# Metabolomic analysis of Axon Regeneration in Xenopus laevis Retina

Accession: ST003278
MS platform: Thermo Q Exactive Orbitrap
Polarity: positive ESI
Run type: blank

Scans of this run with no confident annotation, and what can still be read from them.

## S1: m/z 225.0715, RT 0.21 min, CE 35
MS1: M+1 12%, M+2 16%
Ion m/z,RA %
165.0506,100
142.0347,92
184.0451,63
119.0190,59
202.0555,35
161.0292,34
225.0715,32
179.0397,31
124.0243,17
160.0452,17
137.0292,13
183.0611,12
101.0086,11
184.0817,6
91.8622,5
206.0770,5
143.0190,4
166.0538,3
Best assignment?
Neutral losses: C2H2O to 183.0611, C2H4O2 to 165.0506.

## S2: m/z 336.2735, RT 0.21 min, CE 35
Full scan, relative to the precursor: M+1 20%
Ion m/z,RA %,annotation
103.0755,100,C5H11O2+
59.0498,62,C3H7O+
291.2155,43,C15H31O5+ (loss of C2H7N)
71.0862,38,C5H11+
85.1015,29,C6H13+
179.1274,27,C8H19O4+
157.1222,25,C9H17O2+
57.0705,24,C4H9+
57.0342,23,C3H5O+
139.1478,23,C10H19+
59.0610,22,
295.0876,20,
99.0807,18,C6H11O+
319.2831,15,
83.0859,13,C6H11+
117.0911,12,C6H13O2+
161.1171,9,C8H17O3+
101.0964,9,C6H13O+
89.0599,8,
97.1015,7,C7H13+
110.0723,7,
227.1782,6,
Which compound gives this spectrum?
Best ion formula, uncertain: C17H38NO5+. (p = 0.88)

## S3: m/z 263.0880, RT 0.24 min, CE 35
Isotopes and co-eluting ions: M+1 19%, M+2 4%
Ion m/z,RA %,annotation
263.0883,100,C18H15S+ (precursor)
186.0495,6,C12H10S+•
154.0776,4,C12H10+•
185.0418,1,C12H9S+ (loss of C6H6)
91.8628,1,
218.0812,1,
217.0778,1,
184.0343,1,C12H8S+•
109.0107,1,C6H5S+
Which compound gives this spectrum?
[M]+ of C18H15S; a weak lead is triphenylsulfonium, c1ccc([S+](c2ccccc2)c2ccccc2)cc1 or something close to it. (p = 0.52).
Candidates for C18H15S [M]+, with the chance of each: triphenylsulfonium, c1ccc([S+](c2ccccc2)c2ccccc2)cc1: 49%; not listed: 51%

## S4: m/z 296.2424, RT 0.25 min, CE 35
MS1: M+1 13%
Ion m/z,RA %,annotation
59.0499,100,C3H7O+
251.1848,38,C12H27O5+ (loss of C2H7N)
117.0911,31,C6H13O2+
175.1329,6,
87.0445,6,C4H7O2+
57.0342,5,C3H5O+
279.0927,5,
100.0758,4,
60.0815,3,
219.0565,3,
What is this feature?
Best ion formula, uncertain: C14H34NO5+. (p = 0.71).
Candidates for C14H30O5 [M+NH4]+, with the chance of each: CCOCC(C)OCC(C)OCC(C)OCC(C)O: 27%; 2-[2-[2-(2-ethoxypropoxy)propoxy]propoxy]propan-1-ol, CCOC(C)COC(C)COC(C)COC(C)CO: 8%; CCOCCCOCCCOCCCOCCCO (in silico): 3%; not listed: 62%

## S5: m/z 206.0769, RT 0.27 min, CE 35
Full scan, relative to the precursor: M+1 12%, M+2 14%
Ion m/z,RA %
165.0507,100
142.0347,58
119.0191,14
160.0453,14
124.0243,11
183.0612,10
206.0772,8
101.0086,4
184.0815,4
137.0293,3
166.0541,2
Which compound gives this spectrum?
Likely magnesium adduct ion: MgC8H12N3O2+. (p = 0.76)

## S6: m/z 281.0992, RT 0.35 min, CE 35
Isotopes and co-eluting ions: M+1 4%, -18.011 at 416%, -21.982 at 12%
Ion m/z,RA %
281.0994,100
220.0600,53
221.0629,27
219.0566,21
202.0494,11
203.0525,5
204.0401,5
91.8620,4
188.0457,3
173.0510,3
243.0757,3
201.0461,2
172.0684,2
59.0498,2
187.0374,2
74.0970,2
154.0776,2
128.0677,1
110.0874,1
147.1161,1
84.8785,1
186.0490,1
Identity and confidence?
Best ion formula, uncertain: C18H17OS+. This ion alone may not settle the call.

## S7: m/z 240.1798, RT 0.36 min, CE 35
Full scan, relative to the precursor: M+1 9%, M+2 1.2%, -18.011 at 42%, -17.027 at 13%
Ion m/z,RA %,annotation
199.0007,100,
195.1224,95,C8H19O5+ (loss of C2H7N)
103.0756,53,C5H11O2+
89.0601,53,C4H9O2+
223.1535,50,C10H23O5+ (loss of NH3)
59.0498,32,C3H7O+
147.1012,31,C7H15O3+ (loss of C3H11NO2)
175.9850,31,
116.9720,28,
133.0857,16,
139.9874,11,
152.9691,10,
157.9741,10,
62.0559,8,
131.9088,8,
96.0071,8,
177.0891,8,
136.0261,8,
103.9837,8,
151.9003,8,
117.0912,8,C6H13O2+
77.8847,7,
Annotation?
Likely formula C10H22O5 ([M+NH4]+, ion C10H26NO5+). Likely class: Organooxygen compounds. (p = 0.94).
Candidates for C10H22O5 [M+NH4]+, with the chance of each: Tetraglyme, COCCOCCOCCOCCOC: 29%; 3,6,9,12-Tetraoxatetradecan-1-ol, CCOCCOCCOCCOCCO: 4%; not listed: 67%

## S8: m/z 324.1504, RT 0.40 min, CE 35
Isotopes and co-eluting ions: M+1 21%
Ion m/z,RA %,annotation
279.0927,100,C18H16OP+ (loss of C2H7N)
219.0566,22,
201.0460,5,C12H10OP+
What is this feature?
Best ion formula, uncertain: C20H23NOP+. (p = 0.59)

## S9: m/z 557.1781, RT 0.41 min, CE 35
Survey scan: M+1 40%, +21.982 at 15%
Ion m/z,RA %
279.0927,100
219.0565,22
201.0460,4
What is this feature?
Ion formula C36H31O2P2+; adduct and structure open.

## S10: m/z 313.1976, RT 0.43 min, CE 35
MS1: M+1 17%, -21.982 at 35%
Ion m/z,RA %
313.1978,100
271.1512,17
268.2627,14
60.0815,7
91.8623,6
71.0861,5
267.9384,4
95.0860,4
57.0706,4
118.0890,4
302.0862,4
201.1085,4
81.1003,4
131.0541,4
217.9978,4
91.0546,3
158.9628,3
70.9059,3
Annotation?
Ion formula C15H30NaO5+; adduct and structure open. This ion alone may not settle the call.

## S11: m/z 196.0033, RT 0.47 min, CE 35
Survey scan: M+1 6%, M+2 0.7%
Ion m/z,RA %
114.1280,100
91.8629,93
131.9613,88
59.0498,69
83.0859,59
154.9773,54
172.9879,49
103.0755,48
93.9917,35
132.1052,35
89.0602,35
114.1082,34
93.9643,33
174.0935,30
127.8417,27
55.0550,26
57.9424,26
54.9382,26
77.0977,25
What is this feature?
Likely inorganic or metal-containing ion. A better scan would help confirm this. (p = 0.78)

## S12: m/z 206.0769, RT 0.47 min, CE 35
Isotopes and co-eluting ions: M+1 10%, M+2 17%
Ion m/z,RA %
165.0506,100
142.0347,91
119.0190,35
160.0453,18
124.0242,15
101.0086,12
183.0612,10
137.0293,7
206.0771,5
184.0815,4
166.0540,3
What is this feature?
Likely magnesium adduct ion: MgC8H12N3O2+. (p = 0.76)

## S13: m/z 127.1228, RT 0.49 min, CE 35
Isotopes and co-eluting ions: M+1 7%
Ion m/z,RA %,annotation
84.0813,100,C5H10N+ (loss of C2H5N)
127.1229,84,C7H15N2+ (precursor)
91.8625,12,
58.0659,6,C3H8N+ (loss of C4H7N)
55.0219,4,
93.9744,3,
92.0753,3,
94.9966,3,
What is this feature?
Likely formula C7H14N2 ([M+H]+, ion C7H15N2+). (p = 0.70)

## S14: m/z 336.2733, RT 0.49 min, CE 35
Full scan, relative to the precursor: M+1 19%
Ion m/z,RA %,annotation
103.0756,100,C5H11O2+
59.0499,91,C3H7O+
71.0862,53,C5H11+
57.0342,50,C3H5O+
59.0611,43,
85.1016,43,C6H13+
57.0706,39,C4H9+
157.1221,36,C9H17O2+
291.2159,36,C15H31O5+ (loss of C2H7N)
295.0881,33,
179.1274,25,C8H19O4+
139.1478,19,C10H19+
99.0807,18,C6H11O+
83.0860,17,C6H11+
319.2838,14,
89.0601,11,
279.0931,9,
151.0963,9,C6H15O4+
81.0704,9,C6H9+
117.0911,9,C6H13O2+
161.1171,8,C8H17O3+
97.1016,8,C7H13+
Best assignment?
Best ion formula, uncertain: C17H38NO5+. (p = 0.88)

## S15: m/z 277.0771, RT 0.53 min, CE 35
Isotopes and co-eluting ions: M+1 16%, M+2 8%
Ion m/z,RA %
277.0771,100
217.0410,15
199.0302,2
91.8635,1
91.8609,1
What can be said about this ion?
Best ion formula, uncertain: C18H14OP+. This ion alone may not settle the call.

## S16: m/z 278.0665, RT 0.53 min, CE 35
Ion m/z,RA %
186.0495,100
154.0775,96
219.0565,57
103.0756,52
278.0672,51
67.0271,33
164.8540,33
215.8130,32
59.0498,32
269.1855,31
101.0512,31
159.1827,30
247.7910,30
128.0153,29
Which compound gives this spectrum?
Likely multiply charged ion. This ion alone may not settle the call. (p = 0.90) The spectrum may be mixed.

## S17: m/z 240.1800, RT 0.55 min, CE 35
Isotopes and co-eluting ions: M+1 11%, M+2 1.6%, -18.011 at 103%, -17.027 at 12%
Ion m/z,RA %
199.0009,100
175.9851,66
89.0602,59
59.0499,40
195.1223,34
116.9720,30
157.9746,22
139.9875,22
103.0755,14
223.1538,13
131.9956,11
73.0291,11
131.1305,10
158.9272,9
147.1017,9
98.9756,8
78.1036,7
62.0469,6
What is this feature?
Likely formula C10H22O5 ([M+NH4]+, ion C10H26NO5+). Some main peaks are unassigned, so the spectrum may be mixed.

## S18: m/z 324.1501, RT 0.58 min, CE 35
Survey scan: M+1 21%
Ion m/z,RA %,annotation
279.0927,100,C18H16OP+ (loss of C2H7N)
219.0566,6,
Identity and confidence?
Best ion formula, uncertain: C20H23NOP+. (p = 0.59)

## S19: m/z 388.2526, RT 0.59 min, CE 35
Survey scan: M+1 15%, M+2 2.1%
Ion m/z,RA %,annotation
89.0602,100,C4H9O2+
133.0858,34,C6H13O3+
371.2269,17,C16H35O9+ (loss of NH3)
91.8631,14,
130.0863,12,
177.1122,10,C8H17O4+
201.0366,9,
311.0507,9,
324.2873,7,
295.0737,6,
195.8262,5,
54.9657,5,
248.2670,5,
388.2546,5,C16H38NO9+ (precursor)
310.0471,5,
91.0546,5,C7H7+
113.0107,4,
148.0345,4,
130.9899,4,
62.0504,4,
94.1310,4,
119.9516,4,
Which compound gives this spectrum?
[M+NH4]+ of C16H34O9, probably Octaethylene glycol, OCCOCCOCCOCCOCCOCCOCCOCCO. (p = 0.83).
Candidates for C16H34O9 [M+NH4]+, with the chance of each: Octaethylene glycol, OCCOCCOCCOCCOCCOCCOCCOCCO: 83%; not listed: 17%

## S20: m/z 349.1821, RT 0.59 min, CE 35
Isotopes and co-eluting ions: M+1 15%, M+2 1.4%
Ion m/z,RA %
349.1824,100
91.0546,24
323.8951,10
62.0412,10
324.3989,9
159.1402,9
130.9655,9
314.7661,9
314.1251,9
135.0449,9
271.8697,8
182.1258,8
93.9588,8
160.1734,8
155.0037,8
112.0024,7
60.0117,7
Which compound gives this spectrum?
Best ion formula, uncertain: C14H30NaO8+. This ion alone may not settle the call.

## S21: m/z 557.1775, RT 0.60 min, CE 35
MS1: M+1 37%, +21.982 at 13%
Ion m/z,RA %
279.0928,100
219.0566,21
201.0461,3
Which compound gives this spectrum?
Ion formula C36H31O2P2+; adduct and structure open.

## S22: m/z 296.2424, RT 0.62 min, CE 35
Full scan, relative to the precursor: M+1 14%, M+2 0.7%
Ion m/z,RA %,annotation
251.1848,100,C12H27O5+ (loss of C2H7N)
59.0499,89,C3H7O+
117.0912,54,C6H13O2+
175.1325,14,
87.0446,8,C4H7O2+
57.0342,5,C3H5O+
279.0928,5,
91.8613,4,
91.8639,3,
100.0761,3,
135.1016,3,
110.0705,2,
247.7629,2,
Annotation?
Best ion formula, uncertain: C14H34NO5+. (p = 0.71).
Candidates for C14H30O5 [M+NH4]+, with the chance of each: CCOCC(C)OCC(C)OCC(C)OCC(C)O: 27%; 2-[2-[2-(2-ethoxypropoxy)propoxy]propoxy]propan-1-ol, CCOC(C)COC(C)COC(C)COC(C)CO: 8%; CCOCCCOCCCOCCCOCCCO (in silico): 3%; not listed: 62%
